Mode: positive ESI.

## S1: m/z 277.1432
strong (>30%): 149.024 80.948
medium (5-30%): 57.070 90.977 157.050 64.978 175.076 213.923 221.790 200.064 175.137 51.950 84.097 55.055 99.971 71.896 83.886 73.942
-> Ion formula probably C16H21O4+. Estimated probability 0.84. Observed at 4.4 min.
Annotated peaks: 55.055: C4H7+ | 57.070: C4H9+ | 149.024: C8H5O3+ | 157.050: C7H9O4+ | 175.076: C11H11O2+

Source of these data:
Acquired on: Q Exactive
This injection: method: C18 positive mode DDA Q Exactive; run type: blank
Title: Maternal Infant Mouse Antibiotics
